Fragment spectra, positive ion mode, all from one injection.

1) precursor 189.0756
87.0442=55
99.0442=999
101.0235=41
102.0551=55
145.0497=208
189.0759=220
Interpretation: Best ion formula, uncertain: C8H13O5+. tR 0.5 min.
Annotated peaks: 87.0442: C4H7O2+; 99.0442: C5H7O2+ (C3H6O3 lost); 101.0235: C4H5O3+ (C4H8O2 lost); 145.0497: C6H9O4+ (C2H4O lost); 189.0759: C8H13O5+ precursor
Structure candidates, most likely first: 0.30 1,4,7-trioxacycloundecane-8,11-dione, O=C1CCC(=O)OCCOCCO1 as [M+H]+; 0.09 bis(2-hydroxyethyl) butanedioate, O=C(CCC(=O)OCCO)OCCO as [M+H-H2O]+; 0.61 not listed

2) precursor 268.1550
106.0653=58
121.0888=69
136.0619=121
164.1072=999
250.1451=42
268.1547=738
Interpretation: Ion C14H22NO4+, likely [M+H]+ of C14H21NO4; structure open. tR 0.5 min.
Annotated peaks: 106.0653: C7H8N+; 164.1072: C10H14NO+; 250.1451: C14H20NO3+ (H2O lost); 268.1547: C14H22NO4+ precursor

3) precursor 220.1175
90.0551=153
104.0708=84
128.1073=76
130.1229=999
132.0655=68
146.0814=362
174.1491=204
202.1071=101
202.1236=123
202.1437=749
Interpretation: Tentatively pantothenic acid, CC(C)(CO)C(O)C(=O)NCCC(=O)O (C9H17NO5, [M+H]+). tR 0.6 min.
Annotated peaks: 90.0551: C3H8NO2+; 104.0708: C4H10NO2+; 128.1073: C7H14NO+ (C2H4O4 lost); 130.1229: C7H16NO+ (C2H2O4 lost); 132.0655: C5H10NO3+ (C4H8O2 lost); 146.0814: C6H12NO3+ (C3H6O2 lost); 202.1071: C9H16NO4+ (H2O lost)
Structure candidates for C9H17NO5 [M+H]+, most likely first: 0.64 pantothenic acid, CC(C)(CO)C(O)C(=O)NCCC(=O)O; 0.36 not listed

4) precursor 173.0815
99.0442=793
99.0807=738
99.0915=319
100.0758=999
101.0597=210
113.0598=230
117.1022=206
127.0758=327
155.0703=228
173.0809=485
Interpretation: Composition C8H13O4+; not identified further. tR 0.6 min.
Annotated peaks: 99.0442: C5H7O2+ (C3H6O2 lost); 99.0807: C6H11O+ (C2H2O3 lost); 101.0597: C5H9O2+ (C3H4O2 lost); 113.0598: C6H9O2+ (C2H4O2 lost); 127.0758: C7H11O2+ (CH2O2 lost); 155.0703: C8H11O3+ (H2O lost); 173.0809: C8H13O4+ precursor

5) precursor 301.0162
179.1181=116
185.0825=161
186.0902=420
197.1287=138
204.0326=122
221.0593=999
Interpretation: Mass differences fit SO3 to 221.0593. Candidate ion formulas, none certain: C10H10ClN4O3S+ (67% of fragment height). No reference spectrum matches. tR 0.6 min.

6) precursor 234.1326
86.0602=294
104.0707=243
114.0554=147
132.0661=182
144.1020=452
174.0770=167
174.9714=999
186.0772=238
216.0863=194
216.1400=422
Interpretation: Ion C10H20NO5+, likely [M+H]+ of C10H19NO5; structure open. A better scan would help confirm this. tR 0.6 min.
Annotated peaks: 86.0602: C4H8NO+; 104.0707: C4H10NO2+; 114.0554: C5H8NO2+; 132.0661: C5H10NO3+; 144.1020: C7H14NO2+ (C3H6O3 lost); 174.0770: C7H12NO4+ (C3H8O lost); 186.0772: C8H12NO4+ (C2H8O lost)
Structure candidates for C10H19NO5 [M+H]+, most likely first: 0.08 Hopantenic acid, CC(C)(CO)C(O)C(=O)NCCCC(=O)O; 0.04 CC(O)C(NC(=O)CCCCCO)C(=O)O (in silico); 0.88 not listed

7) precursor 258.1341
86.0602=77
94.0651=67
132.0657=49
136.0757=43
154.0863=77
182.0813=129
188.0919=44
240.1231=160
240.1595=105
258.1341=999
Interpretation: Best ion formula, uncertain: C12H20NO5+. Another ion of the same compound would help confirm this. tR 0.6 min.
Annotated peaks: 86.0602: C4H8NO+; 94.0651: C6H8N+; 132.0657: C5H10NO3+; 136.0757: C8H10NO+; 154.0863: C8H12NO2+; 182.0813: C9H12NO3+ (C3H8O2 lost); 188.0919: C8H14NO4+ (C4H6O lost); 240.1231: C12H18NO4+ (H2O lost); 258.1341: C12H20NO5+ precursor

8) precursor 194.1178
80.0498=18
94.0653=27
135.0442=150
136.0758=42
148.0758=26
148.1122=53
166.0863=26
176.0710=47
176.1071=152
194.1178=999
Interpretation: Ion C11H16NO2+, likely [M+H]+ of C11H15NO2; structure open. A better scan would help confirm this. tR 0.6 min.
Annotated peaks: 80.0498: C5H6N+; 94.0653: C6H8N+; 135.0442: C8H7O2+ (C3H9N lost); 136.0758: C8H10NO+ (C3H6O lost); 148.0758: C9H10NO+ (C2H6O lost); 148.1122: C10H14N+ (CH2O2 lost); 166.0863: C9H12NO2+ (C2H4 lost); 176.1071: C11H14NO+ (H2O lost); 194.1178: C11H16NO2+ precursor

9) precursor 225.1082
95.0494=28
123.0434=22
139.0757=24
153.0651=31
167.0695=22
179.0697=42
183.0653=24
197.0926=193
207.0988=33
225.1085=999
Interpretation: Mass differences fit H2O to 207.0988. Formula: undetermined. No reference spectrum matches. tR 0.7 min.

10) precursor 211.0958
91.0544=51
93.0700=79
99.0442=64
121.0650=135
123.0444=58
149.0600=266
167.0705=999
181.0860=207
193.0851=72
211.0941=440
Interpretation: Best ion formula, uncertain: C11H15O4+. A better scan would help confirm this. tR 0.7 min.
Annotated peaks: 91.0544: C7H7+; 93.0700: C7H9+; 99.0442: C5H7O2+; 121.0650: C8H9O+ (C3H6O3 lost); 123.0444: C7H7O2+ (C4H8O2 lost); 149.0600: C9H9O2+ (C2H6O2 lost); 167.0705: C9H11O3+ (C2H4O lost); 181.0860: C10H13O3+ (CH2O lost)

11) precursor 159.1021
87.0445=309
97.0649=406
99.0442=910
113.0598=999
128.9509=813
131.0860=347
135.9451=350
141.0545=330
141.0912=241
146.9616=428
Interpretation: Ion C8H15O3+, likely [M+H]+ of C8H14O3; structure open. tR 0.7 min.
Annotated peaks: 87.0445: C4H7O2+ (C4H8O lost); 97.0649: C6H9O+ (C2H6O2 lost); 99.0442: C5H7O2+ (C3H8O lost); 113.0598: C6H9O2+ (C2H6O lost); 141.0912: C8H13O2+ (H2O lost)

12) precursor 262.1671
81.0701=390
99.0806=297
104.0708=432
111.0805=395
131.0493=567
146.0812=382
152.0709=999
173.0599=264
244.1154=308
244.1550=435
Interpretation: Small ions: 111.0805 C7H11O+, 104.0708 C4H10NO2+, 99.0806 C6H11O+, 81.0701 C6H9+. Formula: undetermined. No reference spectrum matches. tR 0.7 min.

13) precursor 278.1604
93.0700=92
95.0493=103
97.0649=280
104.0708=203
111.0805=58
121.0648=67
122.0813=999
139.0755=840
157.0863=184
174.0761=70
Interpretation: Best ion formula, uncertain: C12H24NO6+. Another ion of the same compound would help confirm this. tR 0.8 min.
Annotated peaks: 93.0700: C7H9+; 95.0493: C6H7O+; 97.0649: C6H9O+; 111.0805: C7H11O+; 121.0648: C8H9O+; 139.0755: C8H11O2+; 157.0863: C8H13O3+; 174.0761: C7H12NO4+

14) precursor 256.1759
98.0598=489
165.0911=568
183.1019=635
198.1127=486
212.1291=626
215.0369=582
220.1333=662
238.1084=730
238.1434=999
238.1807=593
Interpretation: Composition C10H26NO6+; not identified further. A better scan would help confirm this. tR 0.8 min.

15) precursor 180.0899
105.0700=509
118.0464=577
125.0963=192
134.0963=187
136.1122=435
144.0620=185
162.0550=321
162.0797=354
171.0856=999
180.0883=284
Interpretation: Mass differences fit H2O to 162.0797. Small ions: 134.0963 C9H12N+, 105.0700 C8H9+. Formula: undetermined. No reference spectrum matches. tR 0.8 min.

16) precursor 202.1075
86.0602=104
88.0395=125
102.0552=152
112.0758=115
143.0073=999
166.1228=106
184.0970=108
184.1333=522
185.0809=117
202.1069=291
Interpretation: Composition C9H16NO4+; not identified further. tR 0.8 min.

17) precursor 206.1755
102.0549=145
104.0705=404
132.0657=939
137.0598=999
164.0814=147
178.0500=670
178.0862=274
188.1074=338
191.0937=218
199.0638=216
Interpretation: Best ion formula, uncertain: C10H24NO3+. A better scan would help confirm this. tR 0.9 min.

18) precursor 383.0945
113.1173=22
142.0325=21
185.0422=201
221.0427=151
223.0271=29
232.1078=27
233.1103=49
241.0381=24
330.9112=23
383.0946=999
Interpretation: Likely COc1cc(C(=O)OC2OC(CO)C(O)C(O)C2O)cc(O)c1OC or a close isomer (C15H20O10, [M+Na]+). tR 0.9 min.
Annotated peaks: 185.0422: C6H10NaO5+; 221.0427: C9H10NaO5+; 232.1078: C12H17NaO3+•; 383.0946: C15H20NaO10+ precursor
Structure candidates for C15H20O10 [M+Na]+, most likely first: 0.08 Benzoic acid + 1O, 2MeO, O-Hex, COc1cc(C(=O)OC2OC(CO)C(O)C(O)C2O)cc(OC)c1O; 0.06 Glucosyringic acid, COc1cc(C(=O)O)cc(OC)c1OC1OC(CO)C(O)C(O)C1O; 0.05 COc1cc(C(=O)OC2OC(CO)C(O)C(O)C2O)cc(O)c1OC; 0.81 not listed

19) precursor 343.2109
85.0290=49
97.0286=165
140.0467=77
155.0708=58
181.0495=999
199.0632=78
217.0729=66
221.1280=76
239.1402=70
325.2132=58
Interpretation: Best ion formula, uncertain: C16H32NaO6+. A better scan would help confirm this. tR 0.9 min.

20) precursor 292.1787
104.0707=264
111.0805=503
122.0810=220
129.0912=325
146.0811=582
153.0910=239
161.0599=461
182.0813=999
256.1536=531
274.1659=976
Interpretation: Small ions: 129.0912 C7H13O2+, 111.0805 C7H11O+, 104.0707 C4H10NO2+. Formula: undetermined. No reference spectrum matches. tR 0.9 min.

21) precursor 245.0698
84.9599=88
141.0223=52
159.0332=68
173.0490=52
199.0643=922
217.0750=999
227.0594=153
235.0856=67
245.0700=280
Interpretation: Reads as metal adduct ion. tR 0.9 min.

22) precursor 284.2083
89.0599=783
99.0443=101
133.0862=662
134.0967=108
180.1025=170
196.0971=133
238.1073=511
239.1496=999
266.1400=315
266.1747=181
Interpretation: Ion C12H30NO6+, likely [M+NH4]+ of C12H26O6; structure open. tR 0.9 min.
Annotated peaks: 89.0599: C4H9O2+; 99.0443: C5H7O2+; 239.1496: C10H23O6+ (C2H7N lost)
Structure candidates for C12H26O6 [M+NH4]+, most likely first: 0.41 3,6,9,12,15-Pentaoxaheptadecan-1-ol, CCOCCOCCOCCOCCOCCO; 0.59 not listed

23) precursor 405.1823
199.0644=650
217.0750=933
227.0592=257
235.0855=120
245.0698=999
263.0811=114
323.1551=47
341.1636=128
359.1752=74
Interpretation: Candidate ion formulas, none certain: C21H26FN2O5+ (88% of fragment height). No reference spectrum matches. tR 0.9 min.

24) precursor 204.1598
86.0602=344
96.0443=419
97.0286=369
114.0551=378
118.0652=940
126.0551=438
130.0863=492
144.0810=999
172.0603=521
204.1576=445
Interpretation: Best ion formula, uncertain: C10H22NO3+. tR 1.0 min.

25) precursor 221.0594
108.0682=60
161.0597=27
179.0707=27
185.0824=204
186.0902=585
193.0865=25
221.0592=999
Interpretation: Ion C10H10ClN4+, likely [M+H]+ of C10H9ClN4; structure open. A better scan would help confirm this. tR 1.0 min.
Annotated peaks: 108.0682: C6H8N2+•; 185.0824: C10H9N4+ (HCl lost); 186.0902: C10H10N4+•; 221.0592: C10H10ClN4+ precursor
Structure candidates for C10H9ClN4 [M+H]+, most likely first: 0.26 4-N-(6-chloropyridazin-3-yl)benzene-1,4-diamine, Nc1ccc(Nc2ccc(Cl)nn2)cc1; 0.04 4-N-(5-chloropyrimidin-2-yl)benzene-1,4-diamine, Nc1ccc(Nc2ncc(Cl)cn2)cc1; 0.03 Nc1ccc(Nc2nccc(Cl)n2)cc1 (in silico); 0.67 not listed

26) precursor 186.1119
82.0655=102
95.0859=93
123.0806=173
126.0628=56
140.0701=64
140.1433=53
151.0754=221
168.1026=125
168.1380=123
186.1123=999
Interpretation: Best ion formula, uncertain: C9H16NO3+. A better scan would help confirm this. tR 1.0 min.
Annotated peaks: 82.0655: C5H8N+; 95.0859: C7H11+ (C2H5NO3 lost); 140.0701: C7H10NO2+ (C2H6O lost); 151.0754: C9H11O2+ (H2O + NH3 lost); 168.1026: C9H14NO2+ (H2O lost); 186.1123: C9H16NO3+ precursor

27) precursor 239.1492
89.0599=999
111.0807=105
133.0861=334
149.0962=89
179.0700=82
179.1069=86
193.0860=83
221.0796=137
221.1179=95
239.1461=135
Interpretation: Likely pentaethylene glycol, OCCOCCOCCOCCOCCO (C10H22O6, [M+H]+). tR 1.0 min.
Annotated peaks: 89.0599: C4H9O2+ (*CCOCCO); 111.0807: C7H11O+
Structure candidates for C10H22O6 [M+H]+, most likely first: 0.84 pentaethylene glycol, OCCOCCOCCOCCOCCO; 0.16 not listed

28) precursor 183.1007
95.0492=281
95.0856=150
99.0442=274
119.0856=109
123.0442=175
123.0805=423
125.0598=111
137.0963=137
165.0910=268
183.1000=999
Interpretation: Mass differences fit H2O to 165.0910, CH2O2 to 137.0963, CH2O2 + H2O to 119.0856. Small ions: 137.0963 C9H13O+, 125.0598 C7H9O2+, 123.0442 C7H7O2+, 119.0856 C9H11+, 99.0442 C5H7O2+, 95.0856 C7H11+, 95.0492 C6H7O+. Formula: undetermined. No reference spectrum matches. tR 1.1 min.

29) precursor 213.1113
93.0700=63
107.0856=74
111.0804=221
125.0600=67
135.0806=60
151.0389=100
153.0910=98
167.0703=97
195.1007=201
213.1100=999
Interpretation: Mass differences fit H2O to 195.1007, C2H6O to 167.0703, C2H4O2 to 153.0910. Small ions: 125.0600 C7H9O2+, 107.0856 C8H11+, 93.0700 C7H9+. Formula: undetermined. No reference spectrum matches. tR 1.1 min.

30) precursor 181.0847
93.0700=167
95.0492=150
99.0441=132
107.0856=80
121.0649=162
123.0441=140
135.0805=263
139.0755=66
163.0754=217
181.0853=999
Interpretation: Small ions: 123.0441 C7H7O2+, 121.0649 C8H9O+, 107.0856 C8H11+, 99.0441 C5H7O2+, 95.0492 C6H7O+, 93.0700 C7H9+. Formula: undetermined. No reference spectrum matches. tR 1.1 min.

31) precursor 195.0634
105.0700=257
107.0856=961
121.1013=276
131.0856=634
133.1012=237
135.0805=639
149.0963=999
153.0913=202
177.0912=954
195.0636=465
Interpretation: Best ion formula, uncertain: C8H12NaO4+. tR 1.1 min.

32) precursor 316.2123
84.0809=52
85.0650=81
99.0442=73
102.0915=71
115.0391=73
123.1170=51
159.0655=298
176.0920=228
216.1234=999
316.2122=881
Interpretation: Tentatively COC(=O)CCC(=O)OCCN1C(C)(C)CC(O)CC1(C)C (C16H29NO5, [M+H]+). tR 1.1 min.
Annotated peaks: 84.0809: C5H10N+; 85.0650: C5H9O+; 99.0442: C5H7O2+; 102.0915: C5H12NO+; 115.0391: C5H7O3+; 123.1170: C9H15+; 159.0655: C7H11O4+; 176.0920: C7H14NO4+; 216.1234: C10H18NO4+; 316.2122: C16H30NO5+ precursor
Structure candidates for C16H29NO5 [M+H]+, most likely first: 0.66 COC(=O)CCC(=O)OCCN1C(C)(C)CC(O)CC1(C)C; 0.06 C=C(CC(=O)OC)OOCCN1C(C)(C)CC(O)CC1(C)C; 0.03 COC(=O)CCC(=O)OCCN1C(C)(C)CCC(O)C1(C)C; 0.25 not listed

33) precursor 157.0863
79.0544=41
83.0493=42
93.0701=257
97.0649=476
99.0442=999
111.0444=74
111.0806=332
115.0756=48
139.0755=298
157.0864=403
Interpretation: Composition C8H13O3+; not identified further. A better scan would help confirm this. tR 1.2 min.
Annotated peaks: 79.0544: C6H7+ (C2H6O3 lost); 83.0493: C5H7O+ (C3H6O2 lost); 93.0701: C7H9+ (CH2O2 + H2O lost); 97.0649: C6H9O+ (C2H4O2 lost); 99.0442: C5H7O2+ (C3H6O lost); 111.0444: C6H7O2+ (C2H6O lost); 111.0806: C7H11O+ (CH2O2 lost); 115.0756: C6H11O2+ (C2H2O lost); 139.0755: C8H11O2+ (H2O lost); 157.0864: C8H13O3+ precursor

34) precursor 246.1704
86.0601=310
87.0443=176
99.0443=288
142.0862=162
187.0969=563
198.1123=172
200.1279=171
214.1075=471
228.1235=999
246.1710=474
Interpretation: Best ion formula, uncertain: C12H24NO4+. tR 1.2 min.
Annotated peaks: 86.0601: C4H8NO+; 87.0443: C4H7O2+; 99.0443: C5H7O2+; 142.0862: C7H12NO2+; 187.0969: C9H15O4+ (C3H9N lost); 198.1123: C10H16NO3+ (C2H8O lost); 200.1279: C10H18NO3+ (C2H6O lost); 246.1710: C12H24NO4+ precursor

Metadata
Species named by the depositors: Homo sapiens
Instrument: Q Exactive
Preparation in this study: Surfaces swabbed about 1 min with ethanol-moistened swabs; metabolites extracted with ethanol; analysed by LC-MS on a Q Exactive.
Setting: house
Material: surface swab
Extract: ethanol
Title: Homechem LCMS data
